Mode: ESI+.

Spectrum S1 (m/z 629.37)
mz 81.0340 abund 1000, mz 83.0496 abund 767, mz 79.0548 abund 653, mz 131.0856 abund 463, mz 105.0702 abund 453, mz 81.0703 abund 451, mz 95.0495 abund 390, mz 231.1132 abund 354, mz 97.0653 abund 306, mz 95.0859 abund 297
Low-mass fragments fit 131.0856 C10H11+, 105.0702 C8H9+, 95.0859 C7H11+, 81.0703 C6H9+, 79.0548 C6H7+. No formula scored well. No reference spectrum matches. RT = 174 s

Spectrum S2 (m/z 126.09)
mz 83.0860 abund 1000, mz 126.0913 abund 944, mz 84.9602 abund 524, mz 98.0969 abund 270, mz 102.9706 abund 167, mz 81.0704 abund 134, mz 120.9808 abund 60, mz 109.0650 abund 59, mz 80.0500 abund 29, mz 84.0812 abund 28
Low-mass fragments fit 98.0969 C6H12N+, 83.0860 C6H11+, 81.0704 C6H9+. No formula scored well. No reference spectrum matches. RT = 165 s

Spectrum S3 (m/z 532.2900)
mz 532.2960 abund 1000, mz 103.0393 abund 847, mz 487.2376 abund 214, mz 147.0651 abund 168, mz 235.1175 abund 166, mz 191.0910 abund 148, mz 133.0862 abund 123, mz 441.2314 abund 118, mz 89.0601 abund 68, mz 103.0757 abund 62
Low-mass fragments fit 103.0393 C4H7O3+, 89.0601 C4H9O2+. No formula scored well. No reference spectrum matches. RT = 140 s

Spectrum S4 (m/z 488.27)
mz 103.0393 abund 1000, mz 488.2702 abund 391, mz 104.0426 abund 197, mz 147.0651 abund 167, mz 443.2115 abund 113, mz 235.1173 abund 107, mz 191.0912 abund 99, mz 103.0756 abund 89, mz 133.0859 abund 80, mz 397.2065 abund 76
Low-mass fragments fit 103.0393 C4H7O3+. No formula scored well. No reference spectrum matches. RT = 160 s

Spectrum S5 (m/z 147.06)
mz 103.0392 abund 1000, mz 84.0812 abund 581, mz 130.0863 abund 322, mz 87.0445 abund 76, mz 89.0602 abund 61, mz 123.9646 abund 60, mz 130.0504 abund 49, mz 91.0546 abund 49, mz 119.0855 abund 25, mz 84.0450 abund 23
Low-mass fragments fit 84.0812 C5H10N+. No formula scored well. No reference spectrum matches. RT = 155 s

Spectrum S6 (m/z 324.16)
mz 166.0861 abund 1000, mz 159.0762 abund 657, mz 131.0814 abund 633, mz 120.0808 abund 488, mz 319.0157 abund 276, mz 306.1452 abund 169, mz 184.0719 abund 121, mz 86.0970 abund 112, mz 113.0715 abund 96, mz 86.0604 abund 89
Low-mass fragments fit 120.0808 C8H10N+, 113.0715 C5H9N2O+, 86.0970 C5H12N+, 86.0604 C4H8NO+. No formula scored well. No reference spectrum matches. RT = 139 s

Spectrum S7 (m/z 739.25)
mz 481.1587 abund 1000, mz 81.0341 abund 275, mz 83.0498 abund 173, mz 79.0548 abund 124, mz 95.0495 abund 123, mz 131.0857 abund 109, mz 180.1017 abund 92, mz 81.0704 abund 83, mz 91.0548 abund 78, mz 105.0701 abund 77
Low-mass fragments fit 131.0857 C10H11+, 105.0701 C8H9+, 91.0548 C7H7+, 83.0498 C5H7O+, 81.0704 C6H9+, 81.0341 C5H5O+, 79.0548 C6H7+. No formula scored well. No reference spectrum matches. RT = 174 s

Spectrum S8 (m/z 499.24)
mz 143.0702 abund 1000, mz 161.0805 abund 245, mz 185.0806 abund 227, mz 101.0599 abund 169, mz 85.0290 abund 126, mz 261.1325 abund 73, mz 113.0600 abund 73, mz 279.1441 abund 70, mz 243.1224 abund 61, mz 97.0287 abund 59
Low-mass fragments fit 85.0290 C4H5O2+. No formula scored well. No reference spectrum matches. RT = 149 s

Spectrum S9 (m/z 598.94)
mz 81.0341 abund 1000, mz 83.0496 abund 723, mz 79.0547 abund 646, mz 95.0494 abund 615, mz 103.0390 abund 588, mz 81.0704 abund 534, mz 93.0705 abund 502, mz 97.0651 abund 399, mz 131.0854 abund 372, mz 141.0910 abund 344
Low-mass fragments fit 131.0854 C10H11+, 103.0390 C4H7O3+, 93.0705 C7H9+, 81.0704 C6H9+, 81.0341 C5H5O+, 79.0547 C6H7+. No formula scored well. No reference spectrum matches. RT = 178 s

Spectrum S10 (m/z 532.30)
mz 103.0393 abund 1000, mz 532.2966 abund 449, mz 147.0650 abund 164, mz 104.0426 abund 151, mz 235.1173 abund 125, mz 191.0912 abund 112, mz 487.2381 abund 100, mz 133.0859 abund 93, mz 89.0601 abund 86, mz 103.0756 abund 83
Low-mass fragments fit 103.0393 C4H7O3+, 89.0601 C4H9O2+. No formula scored well. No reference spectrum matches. RT = 157 s

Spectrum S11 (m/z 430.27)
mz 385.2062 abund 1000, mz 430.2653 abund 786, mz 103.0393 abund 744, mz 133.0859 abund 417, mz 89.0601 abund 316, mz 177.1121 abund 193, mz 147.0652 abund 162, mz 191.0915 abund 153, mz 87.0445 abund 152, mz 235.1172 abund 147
Low-mass fragments fit 103.0393 C4H7O3+, 89.0601 C4H9O2+, 87.0445 C4H7O2+. No formula scored well. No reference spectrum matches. RT = 177 s

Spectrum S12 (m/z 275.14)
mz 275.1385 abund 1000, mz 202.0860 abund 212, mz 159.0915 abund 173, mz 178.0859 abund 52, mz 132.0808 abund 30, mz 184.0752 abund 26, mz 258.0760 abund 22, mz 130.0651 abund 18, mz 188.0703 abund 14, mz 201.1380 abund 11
Low-mass fragments fit 159.0915 C10H11N2+, 132.0808 C9H10N+, 130.0651 C9H8N+. No formula scored well. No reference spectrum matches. RT = 174 s

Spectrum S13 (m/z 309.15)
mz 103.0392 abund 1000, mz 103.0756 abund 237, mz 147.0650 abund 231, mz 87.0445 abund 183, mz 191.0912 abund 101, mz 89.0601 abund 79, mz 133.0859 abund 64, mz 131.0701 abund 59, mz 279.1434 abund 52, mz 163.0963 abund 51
Low-mass fragments fit 103.0392 C4H7O3+, 89.0601 C4H9O2+, 87.0445 C4H7O2+. No formula scored well. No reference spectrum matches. RT = 132 s

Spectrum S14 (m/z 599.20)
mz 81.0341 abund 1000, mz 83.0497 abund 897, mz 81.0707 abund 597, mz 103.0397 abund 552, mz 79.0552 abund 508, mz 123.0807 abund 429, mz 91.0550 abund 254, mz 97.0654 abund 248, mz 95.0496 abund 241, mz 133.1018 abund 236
Low-mass fragments fit 133.1018 C10H13+, 103.0397 C4H7O3+, 97.0654 C6H9O+, 91.0550 C7H7+, 83.0497 C5H7O+, 81.0707 C6H9+, 81.0341 C5H5O+, 79.0552 C6H7+. No formula scored well. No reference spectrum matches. RT = 179 s

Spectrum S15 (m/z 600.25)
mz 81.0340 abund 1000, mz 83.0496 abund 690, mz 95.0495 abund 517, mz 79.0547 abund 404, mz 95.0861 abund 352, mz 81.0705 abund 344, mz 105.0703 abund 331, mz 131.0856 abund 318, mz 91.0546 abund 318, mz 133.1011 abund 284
Low-mass fragments fit 133.1011 C10H13+, 131.0856 C10H11+, 105.0703 C8H9+, 95.0861 C7H11+, 91.0546 C7H7+, 81.0705 C6H9+, 79.0547 C6H7+. No formula scored well. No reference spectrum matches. RT = 175 s

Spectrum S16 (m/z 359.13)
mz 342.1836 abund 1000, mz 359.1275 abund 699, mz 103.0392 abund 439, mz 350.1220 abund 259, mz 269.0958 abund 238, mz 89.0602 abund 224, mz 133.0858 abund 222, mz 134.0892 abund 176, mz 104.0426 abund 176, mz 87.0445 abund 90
Low-mass fragments fit 103.0392 C4H7O3+, 89.0602 C4H9O2+, 87.0445 C4H7O2+. No formula scored well. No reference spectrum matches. RT = 140 s

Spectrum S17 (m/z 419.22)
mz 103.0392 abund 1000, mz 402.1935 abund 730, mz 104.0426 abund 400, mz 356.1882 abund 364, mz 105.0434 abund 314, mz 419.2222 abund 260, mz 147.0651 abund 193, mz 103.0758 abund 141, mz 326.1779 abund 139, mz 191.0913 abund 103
Low-mass fragments fit 103.0392 C4H7O3+. No formula scored well. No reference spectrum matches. RT = 156 s

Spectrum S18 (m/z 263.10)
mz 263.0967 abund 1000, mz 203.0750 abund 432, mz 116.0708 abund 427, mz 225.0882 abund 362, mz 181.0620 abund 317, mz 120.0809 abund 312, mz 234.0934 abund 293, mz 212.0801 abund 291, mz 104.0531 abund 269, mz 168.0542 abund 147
Low-mass fragments fit 120.0809 C8H10N+, 116.0708 C5H10NO2+. No formula scored well. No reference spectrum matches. RT = 149 s

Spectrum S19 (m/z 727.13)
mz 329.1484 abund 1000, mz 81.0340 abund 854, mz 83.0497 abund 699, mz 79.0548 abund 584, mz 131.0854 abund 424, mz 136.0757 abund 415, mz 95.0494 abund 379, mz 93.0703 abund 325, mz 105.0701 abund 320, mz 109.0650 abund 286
Low-mass fragments fit 131.0854 C10H11+, 105.0701 C8H9+, 93.0703 C7H9+, 79.0548 C6H7+. No formula scored well. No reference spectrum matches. RT = 179 s

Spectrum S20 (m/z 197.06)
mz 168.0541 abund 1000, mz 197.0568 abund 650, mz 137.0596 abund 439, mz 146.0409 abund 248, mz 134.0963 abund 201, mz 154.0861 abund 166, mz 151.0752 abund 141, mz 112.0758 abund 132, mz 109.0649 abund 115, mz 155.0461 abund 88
Low-mass fragments fit 134.0963 C9H12N+. No formula scored well. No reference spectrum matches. RT = 143 s

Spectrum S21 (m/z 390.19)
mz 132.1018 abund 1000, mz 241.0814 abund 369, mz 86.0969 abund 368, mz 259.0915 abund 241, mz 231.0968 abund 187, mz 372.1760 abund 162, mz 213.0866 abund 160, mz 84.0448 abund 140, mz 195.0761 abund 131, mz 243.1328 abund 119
Low-mass fragments fit 86.0969 C5H12N+, 84.0448 C4H6NO+. No formula scored well. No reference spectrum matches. RT = 137 s

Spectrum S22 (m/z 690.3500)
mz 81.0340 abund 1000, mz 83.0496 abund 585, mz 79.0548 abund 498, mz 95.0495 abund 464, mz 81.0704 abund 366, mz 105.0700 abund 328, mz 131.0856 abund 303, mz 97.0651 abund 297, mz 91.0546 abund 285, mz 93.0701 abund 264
Low-mass fragments fit 131.0856 C10H11+, 105.0700 C8H9+, 93.0701 C7H9+, 91.0546 C7H7+, 81.0704 C6H9+, 79.0548 C6H7+. No formula scored well. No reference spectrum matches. RT = 179 s

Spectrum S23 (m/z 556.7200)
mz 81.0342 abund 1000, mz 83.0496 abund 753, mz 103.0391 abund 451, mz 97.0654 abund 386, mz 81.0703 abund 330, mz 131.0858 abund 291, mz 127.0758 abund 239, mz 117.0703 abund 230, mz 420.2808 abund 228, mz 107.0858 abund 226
Low-mass fragments fit 131.0858 C10H11+, 117.0703 C9H9+, 107.0858 C8H11+, 103.0391 C4H7O3+, 97.0654 C6H9O+, 81.0703 C6H9+, 81.0342 C5H5O+. No formula scored well. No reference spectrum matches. RT = 172 s

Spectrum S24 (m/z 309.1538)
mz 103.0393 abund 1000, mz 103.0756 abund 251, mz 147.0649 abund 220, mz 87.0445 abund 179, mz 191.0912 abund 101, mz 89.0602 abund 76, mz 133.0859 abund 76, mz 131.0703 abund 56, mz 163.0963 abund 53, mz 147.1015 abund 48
Low-mass fragments fit 103.0393 C4H7O3+, 89.0602 C4H9O2+, 87.0445 C4H7O2+. No formula scored well. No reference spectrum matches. RT = 139 s

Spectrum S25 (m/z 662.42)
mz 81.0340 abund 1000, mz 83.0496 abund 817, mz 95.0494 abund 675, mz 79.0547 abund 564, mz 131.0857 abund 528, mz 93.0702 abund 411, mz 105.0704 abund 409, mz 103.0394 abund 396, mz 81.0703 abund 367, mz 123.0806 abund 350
Low-mass fragments fit 131.0857 C10H11+, 105.0704 C8H9+, 103.0394 C4H7O3+, 93.0702 C7H9+, 81.0703 C6H9+, 79.0547 C6H7+. No formula scored well. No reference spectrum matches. RT = 171 s

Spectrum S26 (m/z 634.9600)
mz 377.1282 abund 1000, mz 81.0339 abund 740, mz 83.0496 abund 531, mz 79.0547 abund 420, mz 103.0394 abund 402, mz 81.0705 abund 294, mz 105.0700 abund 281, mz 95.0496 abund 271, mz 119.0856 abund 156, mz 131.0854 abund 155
Low-mass fragments fit 131.0854 C10H11+, 119.0856 C9H11+, 105.0700 C8H9+, 103.0394 C4H7O3+, 81.0705 C6H9+, 79.0547 C6H7+. No formula scored well. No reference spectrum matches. RT = 168 s

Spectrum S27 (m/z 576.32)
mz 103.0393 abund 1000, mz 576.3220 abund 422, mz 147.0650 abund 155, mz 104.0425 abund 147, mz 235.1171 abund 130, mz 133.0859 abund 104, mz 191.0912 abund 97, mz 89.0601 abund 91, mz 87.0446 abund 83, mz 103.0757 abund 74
Low-mass fragments fit 103.0393 C4H7O3+, 89.0601 C4H9O2+, 87.0446 C4H7O2+. No formula scored well. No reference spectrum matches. RT = 169 s

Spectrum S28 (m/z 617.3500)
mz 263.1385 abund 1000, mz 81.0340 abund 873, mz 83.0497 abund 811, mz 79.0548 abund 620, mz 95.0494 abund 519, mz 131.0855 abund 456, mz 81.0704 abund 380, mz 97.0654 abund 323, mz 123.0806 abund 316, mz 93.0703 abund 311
Low-mass fragments fit 131.0855 C10H11+, 97.0654 C6H9O+, 93.0703 C7H9+, 81.0704 C6H9+, 79.0548 C6H7+. No formula scored well. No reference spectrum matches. RT = 174 s

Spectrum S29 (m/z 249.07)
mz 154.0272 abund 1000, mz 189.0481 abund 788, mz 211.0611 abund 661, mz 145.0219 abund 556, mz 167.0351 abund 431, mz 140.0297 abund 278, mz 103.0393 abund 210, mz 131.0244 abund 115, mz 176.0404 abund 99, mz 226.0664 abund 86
No formula scored well. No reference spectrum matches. RT = 169 s

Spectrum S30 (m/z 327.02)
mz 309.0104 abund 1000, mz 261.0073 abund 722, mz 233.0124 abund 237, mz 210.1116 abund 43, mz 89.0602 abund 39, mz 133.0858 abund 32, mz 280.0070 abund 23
No formula scored well. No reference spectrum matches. RT = 149 s

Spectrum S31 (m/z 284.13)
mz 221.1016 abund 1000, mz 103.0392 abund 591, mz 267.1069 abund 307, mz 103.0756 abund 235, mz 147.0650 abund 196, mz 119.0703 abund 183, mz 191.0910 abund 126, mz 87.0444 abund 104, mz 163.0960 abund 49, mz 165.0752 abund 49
Low-mass fragments fit 119.0703 C5H11O3+, 103.0392 C4H7O3+, 87.0444 C4H7O2+. No formula scored well. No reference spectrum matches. RT = 139 s

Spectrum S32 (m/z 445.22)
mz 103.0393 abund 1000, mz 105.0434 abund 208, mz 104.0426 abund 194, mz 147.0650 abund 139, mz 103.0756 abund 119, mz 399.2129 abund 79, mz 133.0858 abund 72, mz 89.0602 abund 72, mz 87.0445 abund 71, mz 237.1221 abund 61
Low-mass fragments fit 103.0393 C4H7O3+, 89.0602 C4H9O2+, 87.0445 C4H7O2+. No formula scored well. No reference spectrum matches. RT = 163 s

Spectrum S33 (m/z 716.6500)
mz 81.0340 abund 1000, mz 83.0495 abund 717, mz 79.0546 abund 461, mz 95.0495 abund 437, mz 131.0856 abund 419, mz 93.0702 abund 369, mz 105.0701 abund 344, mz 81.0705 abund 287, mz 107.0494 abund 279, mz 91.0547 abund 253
Low-mass fragments fit 131.0856 C10H11+, 105.0701 C8H9+, 93.0702 C7H9+, 91.0547 C7H7+, 81.0705 C6H9+, 79.0546 C6H7+. No formula scored well. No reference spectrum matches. RT = 177 s

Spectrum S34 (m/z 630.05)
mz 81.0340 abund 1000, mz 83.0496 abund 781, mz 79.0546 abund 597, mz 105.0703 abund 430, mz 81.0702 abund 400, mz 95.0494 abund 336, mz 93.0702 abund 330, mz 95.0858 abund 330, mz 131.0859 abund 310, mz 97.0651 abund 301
Low-mass fragments fit 131.0859 C10H11+, 105.0703 C8H9+, 95.0858 C7H11+, 93.0702 C7H9+, 81.0702 C6H9+, 79.0546 C6H7+. No formula scored well. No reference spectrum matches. RT = 175 s

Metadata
Organism or sample type: Homo sapiens
Instrument: Q Exactive
Method: Q Exactive
Material: feces
Dataset: AMG SeedGrant
